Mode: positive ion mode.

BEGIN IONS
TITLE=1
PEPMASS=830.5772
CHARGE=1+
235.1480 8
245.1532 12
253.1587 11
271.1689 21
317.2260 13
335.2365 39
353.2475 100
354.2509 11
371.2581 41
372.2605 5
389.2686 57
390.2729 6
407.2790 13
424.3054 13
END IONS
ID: [2M+NH4]+ of C24H38O5; a weak lead is CC(CCC(=O)O)C1CCC2C3C(=O)C(O)C4CC(O)CCC4(C)C3CCC12C or something close to it. Class: Steroids and steroid derivatives. Another ion of the same compound would help confirm this. Confidence 0.69. It comes off at 4.6 min.
Assigned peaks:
  235.1480 C18H19+
  245.1532 C16H21O2+
  253.1587 C18H21O+
  271.1689 C18H23O2+
  317.2260 C24H29+
  335.2365 C24H31O+
  353.2475 C24H33O2+
  371.2581 C24H35O3+
  389.2686 C24H37O4+
  407.2790 C24H39O5+
  424.3054 C24H42NO5+

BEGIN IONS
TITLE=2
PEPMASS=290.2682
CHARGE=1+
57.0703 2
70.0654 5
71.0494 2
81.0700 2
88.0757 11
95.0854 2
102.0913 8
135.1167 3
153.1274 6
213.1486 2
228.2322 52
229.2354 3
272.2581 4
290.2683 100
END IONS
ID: Likely 2-[decyl-[2-(2-hydroxyethoxy)ethyl]amino]ethanol, CCCCCCCCCCN(CCO)CCOCCO or a close isomer (C16H35NO3, [M+H]+). Class: Organonitrogen compounds. Confidence 0.73. It comes off at 4.6 min.
Structure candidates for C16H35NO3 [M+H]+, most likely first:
  2-[decyl-[2-(2-hydroxyethoxy)ethyl]amino]ethanol, CCCCCCCCCCN(CCO)CCOCCO, p=0.73
  something else, p=0.27
Assigned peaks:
  70.0654 C4H8N+
  88.0757 C4H10NO+
  95.0854 C7H11+
  102.0913 C5H12NO+
  135.1167 C10H15+
  153.1274 C10H17O+
  228.2322 C14H30NO+ (loss of C2H6O2)
  272.2581 C16H34NO2+ (loss of H2O)
  290.2683 C16H36NO3+ (precursor)

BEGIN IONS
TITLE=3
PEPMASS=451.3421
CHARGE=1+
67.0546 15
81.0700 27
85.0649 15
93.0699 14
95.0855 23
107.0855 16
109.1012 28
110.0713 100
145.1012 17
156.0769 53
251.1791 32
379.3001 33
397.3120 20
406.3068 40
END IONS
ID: Best ion formula, uncertain: C27H47O5+. This scan alone may not settle the call. Confidence 0.87. It comes off at 4.6 min.
Assigned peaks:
  67.0546 C5H7+
  81.0700 C6H9+
  85.0649 C5H9O+
  93.0699 C7H9+
  95.0855 C7H11+
  107.0855 C8H11+
  109.1012 C8H13+
  145.1012 C11H13+
  379.3001 C27H39O+ (loss of H8O4)
  397.3120 C27H41O2+ (loss of 3 H2O)
  406.3068 C25H42O4+•

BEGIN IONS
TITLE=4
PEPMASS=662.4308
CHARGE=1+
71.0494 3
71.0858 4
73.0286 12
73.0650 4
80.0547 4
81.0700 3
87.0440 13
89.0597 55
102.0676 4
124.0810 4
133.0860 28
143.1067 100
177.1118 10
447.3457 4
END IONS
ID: [M+NH4]+ of C30H60O14, probably CCCCCC(=O)OCCOCCOCCOCCOCCOCCOCCOCCOCCOCCOCCOCCO. Class: Fatty Acyls. Confidence 0.72. It comes off at 4.6 min.
Structure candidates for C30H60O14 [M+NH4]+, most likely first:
  CCCCCC(=O)OCCOCCOCCOCCOCCOCCOCCOCCOCCOCCOCCOCCO, p=0.72
  something else, p=0.28
Assigned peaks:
  71.0858 C5H11+ from *CCCCC
  73.0286 C3H5O2+
  73.0650 C4H9O+
  87.0440 C4H7O2+
  89.0597 C4H9O2+ from *CCOCCO
  143.1067 C8H15O2+ from *CCOC(=O)CCCCC
  177.1118 C8H17O4+ from *CCOCCOCCOCCO

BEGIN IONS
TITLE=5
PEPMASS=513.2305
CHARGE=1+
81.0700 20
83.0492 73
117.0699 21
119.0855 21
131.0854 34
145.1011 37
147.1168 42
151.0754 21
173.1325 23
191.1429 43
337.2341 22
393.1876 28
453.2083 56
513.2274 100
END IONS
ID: Ion C23H38NaO11+, likely [M+Na]+ of C23H38O11; structure open. Another ion of the same compound would help confirm this. Confidence 0.77. It comes off at 4.6 min.
Assigned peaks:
  81.0700 C6H9+
  83.0492 C5H7O+
  117.0699 C9H9+
  119.0855 C9H11+
  131.0854 C10H11+
  145.1011 C11H13+
  147.1168 C11H15+
  151.0754 C9H11O2+
  173.1325 C13H17+
  191.1429 C13H19O+
  337.2341 C18H34NaO4+
  393.1876 C19H30NaO7+
  453.2083 C21H34NaO9+ (loss of C2H4O2)
  513.2274 C23H38NaO11+ (precursor)

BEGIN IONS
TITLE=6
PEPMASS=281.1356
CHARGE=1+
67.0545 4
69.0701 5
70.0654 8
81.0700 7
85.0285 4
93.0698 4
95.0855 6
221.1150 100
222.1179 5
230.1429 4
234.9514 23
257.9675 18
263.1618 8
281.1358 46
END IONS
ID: Likely metal adduct ion. Confidence 0.56. It comes off at 4.6 min.

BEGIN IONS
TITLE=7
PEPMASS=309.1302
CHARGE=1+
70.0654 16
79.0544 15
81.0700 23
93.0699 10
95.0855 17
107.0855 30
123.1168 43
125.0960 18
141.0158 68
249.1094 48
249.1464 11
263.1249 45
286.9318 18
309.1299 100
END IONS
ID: Mass differences fit CH2O2 to 263.1249, C2H4O2 to 249.1094. Fragments with one fitting formula: 125.0960 C8H13O+, 123.1168 C9H15+, 107.0855 C8H11+, 95.0855 C7H11+, 93.0699 C7H9+, 81.0700 C6H9+, 79.0544 C6H7+, 70.0654 C4H8N+. Possible markers: 70.0654 (proline immonium). Ranked ion formulas (unconfirmed): C12H25N2O3S2+, score 0.11. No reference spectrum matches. It comes off at 4.7 min.

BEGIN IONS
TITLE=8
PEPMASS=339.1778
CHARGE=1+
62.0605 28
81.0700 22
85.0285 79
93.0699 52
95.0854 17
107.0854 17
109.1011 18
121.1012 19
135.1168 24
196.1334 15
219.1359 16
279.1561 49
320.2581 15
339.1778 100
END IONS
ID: Mass differences fit C2H4O2 to 279.1561. Fragments with one fitting formula: 135.1168 C10H15+, 121.1012 C9H13+, 109.1011 C8H13+, 107.0854 C8H11+, 95.0854 C7H11+, 93.0699 C7H9+, 85.0285 C4H5O2+, 81.0700 C6H9+, 62.0605 C2H8NO+. No confident formula. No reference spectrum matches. It comes off at 4.7 min.

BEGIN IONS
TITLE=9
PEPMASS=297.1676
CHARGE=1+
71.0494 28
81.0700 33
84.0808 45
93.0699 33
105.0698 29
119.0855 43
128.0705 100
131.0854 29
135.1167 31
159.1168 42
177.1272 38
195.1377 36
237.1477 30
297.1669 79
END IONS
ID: Mass differences fit C2H4O2 to 237.1477. Fragments with one fitting formula: 159.1168 C12H15+, 135.1167 C10H15+, 131.0854 C10H11+, 119.0855 C9H11+, 105.0698 C8H9+, 93.0699 C7H9+, 84.0808 C5H10N+, 81.0700 C6H9+, 71.0494 C4H7O+. Possible markers: 84.0808 (lysine or pipecolate immonium). No confident formula. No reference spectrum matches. It comes off at 4.7 min.

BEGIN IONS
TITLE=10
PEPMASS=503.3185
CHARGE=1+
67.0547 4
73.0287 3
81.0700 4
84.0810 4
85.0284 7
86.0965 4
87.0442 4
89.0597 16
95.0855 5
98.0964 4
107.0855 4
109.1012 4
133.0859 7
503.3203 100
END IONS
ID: Fragments with one fitting formula: 109.1012 C8H13+, 107.0855 C8H11+, 98.0964 C6H12N+, 95.0855 C7H11+, 89.0597 C4H9O2+, 87.0442 C4H7O2+, 86.0965 C5H12N+, 85.0284 C4H5O2+, 84.0810 C5H10N+, 81.0700 C6H9+, 73.0287 C3H5O2+, 67.0547 C5H7+. Possible markers: 89.0597 (polyethylene glycol unit), 86.0965 (leucine or isoleucine immonium), 84.0810 (lysine or pipecolate immonium). No confident formula. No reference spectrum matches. It comes off at 4.7 min.

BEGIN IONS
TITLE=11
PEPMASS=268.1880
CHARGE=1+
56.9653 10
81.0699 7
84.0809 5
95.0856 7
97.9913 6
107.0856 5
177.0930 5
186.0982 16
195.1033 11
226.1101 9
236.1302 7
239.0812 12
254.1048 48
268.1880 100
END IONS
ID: Composition C13H27NNaO3+; not identified further. Another ion of the same compound would help confirm this. It comes off at 4.7 min.

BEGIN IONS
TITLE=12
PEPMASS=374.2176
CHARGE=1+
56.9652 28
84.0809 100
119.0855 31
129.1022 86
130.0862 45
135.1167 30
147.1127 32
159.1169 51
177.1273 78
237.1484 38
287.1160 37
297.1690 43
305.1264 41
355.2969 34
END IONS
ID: Best ion formula, uncertain: C18H32NO7+. This scan alone may not settle the call. Confidence 0.82. It comes off at 4.7 min.
Assigned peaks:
  119.0855 C9H11+
  135.1167 C10H15+
  159.1169 C12H15+
  177.1273 C12H17O+
  237.1484 C14H21O3+
  297.1690 C16H25O5+ (loss of C2H7NO2)

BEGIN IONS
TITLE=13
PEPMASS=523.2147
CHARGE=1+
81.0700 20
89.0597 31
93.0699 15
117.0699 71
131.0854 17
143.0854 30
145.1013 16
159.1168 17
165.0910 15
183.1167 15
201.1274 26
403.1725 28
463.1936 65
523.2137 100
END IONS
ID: Mass differences fit C2H4O2 to 463.1936. Fragments with one fitting formula: 159.1168 C12H15+, 145.1013 C11H13+, 143.0854 C11H11+, 131.0854 C10H11+, 117.0699 C9H9+, 93.0699 C7H9+, 89.0597 C4H9O2+, 81.0700 C6H9+. Possible markers: 89.0597 (polyethylene glycol unit). Ranked ion formulas (unconfirmed): C21H35N2O13+, score 0.28. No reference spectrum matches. It comes off at 4.7 min.

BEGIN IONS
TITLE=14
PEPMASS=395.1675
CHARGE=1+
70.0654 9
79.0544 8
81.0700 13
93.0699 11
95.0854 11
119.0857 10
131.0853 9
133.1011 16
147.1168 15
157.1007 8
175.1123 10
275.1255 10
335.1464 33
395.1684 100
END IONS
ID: Mass differences fit C2H4O2 to 335.1464. Fragments with one fitting formula: 157.1007 C12H13+, 147.1168 C11H15+, 131.0853 C10H11+, 119.0857 C9H11+, 95.0854 C7H11+, 93.0699 C7H9+, 81.0700 C6H9+, 79.0544 C6H7+, 70.0654 C4H8N+. Possible markers: 70.0654 (proline immonium). No confident formula. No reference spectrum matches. It comes off at 4.7 min.

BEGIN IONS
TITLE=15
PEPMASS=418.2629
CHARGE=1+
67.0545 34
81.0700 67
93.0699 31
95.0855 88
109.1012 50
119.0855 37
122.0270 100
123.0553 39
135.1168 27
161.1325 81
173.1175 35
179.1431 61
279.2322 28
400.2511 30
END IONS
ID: Ion C21H40NO5S+, likely [M+H]+ of C21H39NO5S; structure open. Confidence 0.85. It comes off at 4.7 min.
Structure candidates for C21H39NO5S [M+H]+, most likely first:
  CCCCCC(O)C(CC=CCCCCCCCC(=O)O)SCC(N)C(=O)O (in silico), p=0.12
  something else, p=0.88
Assigned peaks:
  67.0545 C5H7+
  81.0700 C6H9+
  93.0699 C7H9+
  95.0855 C7H11+
  109.1012 C8H13+
  119.0855 C9H11+
  122.0270 C3H8NO2S+
  135.1168 C10H15+
  161.1325 C12H17+
  173.1175 C9H17O3+
  179.1431 C12H19O+
  279.2322 C18H31O2+
  400.2511 C21H38NO4S+ (loss of H2O)

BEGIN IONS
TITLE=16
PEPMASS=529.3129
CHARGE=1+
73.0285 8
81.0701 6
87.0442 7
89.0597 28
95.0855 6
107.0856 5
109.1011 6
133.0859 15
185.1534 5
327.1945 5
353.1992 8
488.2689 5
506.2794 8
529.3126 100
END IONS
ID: Fragments with one fitting formula: 109.1011 C8H13+, 107.0856 C8H11+, 95.0855 C7H11+, 89.0597 C4H9O2+, 87.0442 C4H7O2+, 81.0701 C6H9+, 73.0285 C3H5O2+. Possible markers: 89.0597 (polyethylene glycol unit). No confident formula. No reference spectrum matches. It comes off at 4.7 min.

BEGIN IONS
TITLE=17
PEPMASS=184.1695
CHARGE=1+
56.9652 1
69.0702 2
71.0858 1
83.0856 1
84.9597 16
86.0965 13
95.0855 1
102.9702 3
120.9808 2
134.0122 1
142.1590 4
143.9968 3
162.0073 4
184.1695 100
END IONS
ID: Best ion formula, uncertain: C11H22NO+. Another ion of the same compound would help confirm this. It comes off at 4.7 min.

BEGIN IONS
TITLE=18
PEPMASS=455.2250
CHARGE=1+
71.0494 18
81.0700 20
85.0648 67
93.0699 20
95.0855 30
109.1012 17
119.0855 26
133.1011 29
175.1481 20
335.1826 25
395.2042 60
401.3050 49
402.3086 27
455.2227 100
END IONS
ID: Mass differences fit C2H4O2 to 395.2042. Fragments with one fitting formula: 119.0855 C9H11+, 109.1012 C8H13+, 95.0855 C7H11+, 93.0699 C7H9+, 85.0648 C5H9O+, 81.0700 C6H9+, 71.0494 C4H7O+. No confident formula. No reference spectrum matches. It comes off at 4.7 min.

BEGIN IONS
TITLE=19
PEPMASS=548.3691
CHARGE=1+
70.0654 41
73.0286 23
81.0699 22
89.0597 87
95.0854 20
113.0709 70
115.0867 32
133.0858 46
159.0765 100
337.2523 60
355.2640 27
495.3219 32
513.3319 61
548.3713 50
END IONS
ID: Ion C30H50N3O6+, likely [M+H]+ of C30H49N3O6; structure open. Class: Steroids and steroid derivatives. Confidence 0.83. It comes off at 4.8 min.
Structure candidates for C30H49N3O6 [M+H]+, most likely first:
  CC(CCC(=O)NC(CCCNC(N)=O)C(=O)O)C1CCC2C3CCC4CC(=O)CCC4(C)C3CC(O)C12C (in silico), p=0.11
  CC(CCC(=O)NC(CCCNC(N)=O)C(=O)O)C1CCC2C3C(O)CC4CC(=O)CCC4(C)C3CCC12C (in silico), p=0.10
  something else, p=0.79
Assigned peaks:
  70.0654 C4H8N+
  73.0286 C3H5O2+
  81.0699 C6H9+
  95.0854 C7H11+
  113.0709 C5H9N2O+
  115.0867 C5H11N2O+
  159.0765 C6H11N2O3+
  337.2523 C24H33O+
  355.2640 C24H35O2+
  495.3219 C30H43N2O4+ (loss of 2 H2O + NH3)
  513.3319 C30H45N2O5+ (loss of H2O + NH3)
  548.3713 C30H50N3O6+ (precursor)

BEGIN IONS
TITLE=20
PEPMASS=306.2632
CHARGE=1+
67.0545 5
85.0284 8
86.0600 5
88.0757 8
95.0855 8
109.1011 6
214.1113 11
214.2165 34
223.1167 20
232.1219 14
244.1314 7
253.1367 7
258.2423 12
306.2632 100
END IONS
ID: Best ion formula, uncertain: C16H36NO4+. This scan alone may not settle the call. Confidence 0.84. It comes off at 4.8 min.
Structure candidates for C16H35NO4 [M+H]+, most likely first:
  3-[decyl(2,3-dihydroxypropyl)amino]propane-1,2-diol, CCCCCCCCCCN(CC(O)CO)CC(O)CO, p=0.06
  CCCCCCCCCC[N+]([O-])(CCO)CCOCCO (in silico), p=0.04
  something else, p=0.90
Assigned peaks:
  67.0545 C5H7+
  85.0284 C4H5O2+
  86.0600 C4H8NO+
  88.0757 C4H10NO+
  95.0855 C7H11+
  109.1011 C8H13+
  214.2165 C13H28NO+ (loss of C3H8O3)
  258.2423 C15H32NO2+ (loss of CH4O2)
  306.2632 C16H36NO4+ (precursor)

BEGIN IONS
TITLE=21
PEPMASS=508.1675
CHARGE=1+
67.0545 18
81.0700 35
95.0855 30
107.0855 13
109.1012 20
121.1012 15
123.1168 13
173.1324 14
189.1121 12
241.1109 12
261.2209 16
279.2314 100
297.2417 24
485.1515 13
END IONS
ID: Fragments with one fitting formula: 173.1324 C13H17+, 123.1168 C9H15+, 121.1012 C9H13+, 109.1012 C8H13+, 107.0855 C8H11+, 95.0855 C7H11+, 81.0700 C6H9+, 67.0545 C5H7+. No confident formula. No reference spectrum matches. It comes off at 4.8 min.

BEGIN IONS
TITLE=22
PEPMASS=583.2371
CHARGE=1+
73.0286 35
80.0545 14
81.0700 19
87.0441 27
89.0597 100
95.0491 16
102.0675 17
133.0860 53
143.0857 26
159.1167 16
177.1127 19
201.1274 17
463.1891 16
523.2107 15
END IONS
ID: Best ion formula, uncertain: C26H40NaO13+. This scan alone may not settle the call. Confidence 0.67. It comes off at 4.8 min.
Assigned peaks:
  73.0286 C3H5O2+
  81.0700 C6H9+
  87.0441 C4H7O2+
  89.0597 C4H9O2+
  95.0491 C6H7O+
  143.0857 C11H11+
  159.1167 C12H15+
  177.1127 C8H17O4+
  201.1274 C14H17O+

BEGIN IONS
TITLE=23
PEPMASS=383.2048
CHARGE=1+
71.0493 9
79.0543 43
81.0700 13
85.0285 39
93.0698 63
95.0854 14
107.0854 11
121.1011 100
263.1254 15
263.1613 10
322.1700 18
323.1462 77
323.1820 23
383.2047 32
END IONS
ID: Ion C18H32NaO7+, likely [M+Na]+ of C18H32O7; structure open. This scan alone may not settle the call. Confidence 0.85. It comes off at 4.8 min.
Assigned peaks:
  71.0493 C4H7O+
  79.0543 C6H7+
  81.0700 C6H9+
  85.0285 C4H5O2+
  93.0698 C7H9+
  95.0854 C7H11+
  107.0854 C8H11+
  121.1011 C9H13+
  263.1254 C13H20NaO4+
  263.1613 C14H24NaO3+
  323.1462 C15H24NaO6+ (loss of C3H8O)
  323.1820 C16H28NaO5+ (loss of C2H4O2)
  383.2047 C18H32NaO7+ (precursor)

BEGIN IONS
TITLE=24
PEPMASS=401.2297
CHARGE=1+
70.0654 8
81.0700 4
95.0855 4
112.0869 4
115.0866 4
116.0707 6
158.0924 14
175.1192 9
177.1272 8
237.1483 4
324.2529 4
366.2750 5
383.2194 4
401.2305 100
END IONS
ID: Mass differences fit H2O to 383.2194. Fragments with one fitting formula: 158.0924 C6H12N3O2+, 116.0707 C5H10NO2+, 115.0866 C5H11N2O+, 112.0869 C5H10N3+, 95.0855 C7H11+, 81.0700 C6H9+, 70.0654 C4H8N+. Possible markers: 70.0654 (proline immonium). Ranked ion formulas (unconfirmed): C20H29N6O3+, score 0.10. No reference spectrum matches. It comes off at 4.8 min.

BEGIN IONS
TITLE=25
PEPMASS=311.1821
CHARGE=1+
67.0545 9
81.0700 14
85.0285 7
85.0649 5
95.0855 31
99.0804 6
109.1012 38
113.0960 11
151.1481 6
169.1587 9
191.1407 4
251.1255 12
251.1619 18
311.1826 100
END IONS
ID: Ion C15H28NaO5+, likely [M+Na]+ of C15H28O5; structure open. This scan alone may not settle the call. Confidence 0.76. It comes off at 4.8 min.
Assigned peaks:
  67.0545 C5H7+
  81.0700 C6H9+
  85.0285 C4H5O2+
  85.0649 C5H9O+
  95.0855 C7H11+
  99.0804 C6H11O+
  109.1012 C8H13+
  113.0960 C7H13O+
  151.1481 C11H19+
  169.1587 C11H21O+
  191.1407 C11H20NaO+
  251.1255 C12H20NaO4+ (loss of C3H8O)
  251.1619 C13H24NaO3+ (loss of C2H4O2)
  311.1826 C15H28NaO5+ (precursor)

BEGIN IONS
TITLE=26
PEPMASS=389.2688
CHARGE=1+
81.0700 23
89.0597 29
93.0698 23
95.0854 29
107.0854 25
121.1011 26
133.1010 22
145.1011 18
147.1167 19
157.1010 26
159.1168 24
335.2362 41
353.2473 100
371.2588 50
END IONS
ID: Likely CC(CCC(=O)O)C1CCC2C3C(O)C(O)C4CC(O)CCC4(C)C3CC(O)C12C or a close isomer (C24H40O6, [M+H-2H2O]+). Class: Steroids and steroid derivatives. Confidence 0.81. It comes off at 4.8 min.
Structure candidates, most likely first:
  3beta,7alpha,12alpha-Trihydroxychol-5-en-24-oic Acid, CC(CCC(=O)O)C1CCC2C3C(O)C=C4CC(O)CCC4(C)C3CC(O)C12C as [M+H-H2O]+, p=0.11
  CC(CCC(=O)O)C1CCC2C3C(O)C(O)C4CC(O)CCC4(C)C3CC(O)C12C as [M+H-2H2O]+, p=0.05
  CC(CCC(=O)O)C1CCC2C3C(=O)C(O)C4CC(O)CCC4(C)C3CCC12C as [M+H-H2O]+, p=0.04
  something else, p=0.80
Assigned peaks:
  81.0700 C6H9+
  93.0698 C7H9+
  95.0854 C7H11+
  107.0854 C8H11+
  121.1011 C9H13+
  145.1011 C11H13+
  147.1167 C11H15+
  157.1010 C12H13+
  159.1168 C12H15+
  335.2362 C24H31O+ (loss of 3 H2O)
  353.2473 C24H33O2+ (loss of 2 H2O)
  371.2588 C24H35O3+ (loss of H2O)

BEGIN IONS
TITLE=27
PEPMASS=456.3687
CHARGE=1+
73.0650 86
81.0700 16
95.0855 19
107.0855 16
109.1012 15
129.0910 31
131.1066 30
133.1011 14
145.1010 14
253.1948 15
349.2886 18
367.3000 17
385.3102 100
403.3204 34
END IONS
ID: [M+NH4]+ of C26H46O5; a weak lead is CC(CCC(O)CCO)C1CCC2C3C(O)CC4CC(O)CCC4(C)C3CC(O)C12C or something close to it. Class: Steroids and steroid derivatives. Confidence 0.56. It comes off at 4.8 min.
Structure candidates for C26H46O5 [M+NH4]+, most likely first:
  CC(O)C(O)CCC(C)C1CCC2C3C(O)CC4CC(O)CCC4(C)C3CC(O)C12C, p=0.12
  CC(CCC(O)C(O)CO)C1CCC2C3C(O)CC4CC(O)CCC4(C)C3CCC12C (in silico), p=0.05
  CC(CCC(O)CCO)C1CCC2C3C(O)CC4CC(O)CCC4(C)C3CC(O)C12C, p=0.04
  something else, p=0.79
Assigned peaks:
  73.0650 C4H9O+
  81.0700 C6H9+
  95.0855 C7H11+
  107.0855 C8H11+
  109.1012 C8H13+
  129.0910 C7H13O2+
  131.1066 C7H15O2+
  145.1010 C11H13+
  367.3000 C26H39O+ (loss of H11NO4)
  385.3102 C26H41O2+ (loss of H9NO3)
  403.3204 C26H43O3+ (loss of 2 H2O + NH3)

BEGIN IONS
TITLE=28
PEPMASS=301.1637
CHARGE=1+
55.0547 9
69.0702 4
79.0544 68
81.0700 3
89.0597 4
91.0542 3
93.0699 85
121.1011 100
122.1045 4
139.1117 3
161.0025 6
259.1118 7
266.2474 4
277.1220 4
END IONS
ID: Ion C15H25O6+, likely [M+H]+ of C15H24O6; structure open. Confidence 0.89. It comes off at 4.8 min.
Assigned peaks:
  55.0547 C4H7+
  69.0702 C5H9+
  79.0544 C6H7+
  93.0699 C7H9+
  121.1011 C9H13+

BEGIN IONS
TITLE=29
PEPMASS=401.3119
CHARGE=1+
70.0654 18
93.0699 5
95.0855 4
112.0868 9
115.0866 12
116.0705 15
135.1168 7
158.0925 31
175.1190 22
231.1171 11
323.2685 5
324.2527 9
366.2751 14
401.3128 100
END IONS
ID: [M+H]+ of C20H40N4O4; a weak lead is 3-hydroxytetradecanoyl arginine, CCCCCCCCCCCC(O)CC(=O)NC(CCCNC(=N)N)C(=O)O or something close to it. The candidate was generated in silico. Class: Carboxylic acids and derivatives. Confidence 0.57. It comes off at 4.8 min.
Structure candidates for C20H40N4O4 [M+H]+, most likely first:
  3-hydroxytetradecanoyl arginine, CCCCCCCCCCCC(O)CC(=O)NC(CCCNC(=N)N)C(=O)O (in silico), p=0.57
  CCCCCCCCCCCC(O)CC(=O)NC(=N)NCCCC(N)C(=O)O (in silico), p=0.05
  something else, p=0.38
Assigned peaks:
  70.0654 C4H8N+
  93.0699 C7H9+
  95.0855 C7H11+
  112.0868 C5H10N3+
  115.0866 C5H11N2O+
  116.0705 C5H10NO2+
  135.1168 C10H15+
  158.0925 C6H12N3O2+
  175.1190 C6H15N4O2+
  323.2685 C19H35N2O2+ (loss of CH6N2O2)
  324.2527 C19H34NO3+ (loss of CH7N3O)
  366.2751 C20H36N3O3+ (loss of H2O + NH3)
  401.3128 C20H41N4O4+ (precursor)

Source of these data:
Organism or sample type: Homo sapiens
Mass spectrometer: Q Exactive
Study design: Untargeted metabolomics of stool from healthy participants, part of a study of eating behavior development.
Run details: material: stool; method: C18 RP-UHPLC, Q Exactive, positive mode; clinical group: healthy; extract: ethanol-water (9:1)
Title: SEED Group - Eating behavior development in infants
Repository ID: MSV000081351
